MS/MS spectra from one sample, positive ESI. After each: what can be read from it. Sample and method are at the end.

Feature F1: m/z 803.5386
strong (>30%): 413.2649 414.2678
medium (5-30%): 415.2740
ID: Tentative composition C48H76NaO8+. This scan alone may not settle the call. (p = 0.78). It comes off at 5.9 min.

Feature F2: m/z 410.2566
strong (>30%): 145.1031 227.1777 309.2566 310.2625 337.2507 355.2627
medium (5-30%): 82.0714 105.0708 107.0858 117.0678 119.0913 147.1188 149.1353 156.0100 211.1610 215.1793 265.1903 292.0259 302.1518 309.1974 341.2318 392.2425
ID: Fragments with one fitting formula: 107.0858 C8H11+, 105.0708 C8H9+. No formula scored well. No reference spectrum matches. It comes off at 5.9 min.

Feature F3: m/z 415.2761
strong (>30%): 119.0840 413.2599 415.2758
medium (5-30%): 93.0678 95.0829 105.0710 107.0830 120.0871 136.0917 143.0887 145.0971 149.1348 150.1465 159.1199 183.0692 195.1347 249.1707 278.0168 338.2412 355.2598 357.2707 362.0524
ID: Fragments with one fitting formula: 105.0710 C8H9+. No formula scored well. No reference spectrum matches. It comes off at 6.3 min.

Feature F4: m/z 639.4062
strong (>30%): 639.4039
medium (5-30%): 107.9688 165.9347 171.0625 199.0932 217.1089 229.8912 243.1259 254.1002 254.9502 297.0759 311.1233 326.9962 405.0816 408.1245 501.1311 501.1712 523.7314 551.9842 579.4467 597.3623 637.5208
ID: Tentative composition C33H60NaO10+. It comes off at 7.3 min.

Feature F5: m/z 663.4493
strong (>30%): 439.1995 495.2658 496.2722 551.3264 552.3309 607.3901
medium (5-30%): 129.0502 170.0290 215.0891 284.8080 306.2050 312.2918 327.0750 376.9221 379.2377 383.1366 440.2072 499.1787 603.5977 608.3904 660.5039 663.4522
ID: Tentatively Tris(2,4-di-tert-butylphenyl)phosphate, CC(C)(C)c1ccc(OP(=O)(Oc2ccc(C(C)(C)C)cc2C(C)(C)C)Oc2ccc(C(C)(C)C)cc2C(C)(C)C)c(C(C)(C)C)c1 or a related isomer (C42H63O4P, [M+H]+). Likely class: Organic phosphoric acids and derivatives. (p = 0.59). It comes off at 9.8 min.
Assigned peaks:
  379.2377 = C22H36O3P+
  439.1995 = C26H32O4P+
  495.2658 = C30H40O4P+ loss of C12H24
  551.3264 = C34H48O4P+ loss of C8H16
  607.3901 = C38H56O4P+ loss of C4H8
  663.4522 = C42H64O4P+ precursor
Candidates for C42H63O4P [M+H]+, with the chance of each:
  47% Tris(2,4-di-tert-butylphenyl)phosphate, CC(C)(C)c1ccc(OP(=O)(Oc2ccc(C(C)(C)C)cc2C(C)(C)C)Oc2ccc(C(C)(C)C)cc2C(C)(C)C)c(C(C)(C)C)c1
  4% tris(2,6-ditert-butylphenyl) phosphate, CC(C)(C)c1cccc(C(C)(C)C)c1OP(=O)(Oc1c(C(C)(C)C)cccc1C(C)(C)C)Oc1c(C(C)(C)C)cccc1C(C)(C)C
  49% not listed

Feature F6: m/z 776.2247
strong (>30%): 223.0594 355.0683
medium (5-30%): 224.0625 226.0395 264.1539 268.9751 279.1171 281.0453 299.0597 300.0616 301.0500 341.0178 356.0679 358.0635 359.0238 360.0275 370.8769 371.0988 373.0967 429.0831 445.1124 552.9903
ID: Tentative composition C32H42NO21+. (p = 0.54). It comes off at 10.4 min.
Assigned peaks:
  223.0594 = C11H11O5+
  279.1171 = C22H15+
  281.0453 = C16H9O5+
  299.0597 = C9H15O11+
  341.0178 = C6H13O16+
  359.0238 = C13H11O12+
  371.0988 = C16H19O10+
  373.0967 = C12H21O13+
  429.0831 = C21H17O10+
  445.1124 = C22H21O10+
  552.9903 = C17H13O21+

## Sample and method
Organisms in the study include: Homo sapiens, Rattus norvegicus
Mass spectrometer: maXis
Preparation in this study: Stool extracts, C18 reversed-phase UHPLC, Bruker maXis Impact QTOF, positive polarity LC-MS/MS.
Method: C18 RP-UHPLC, positive mode, Bruker maXis Impact
Material: stool
Title: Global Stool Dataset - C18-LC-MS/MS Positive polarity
Keywords: Stool
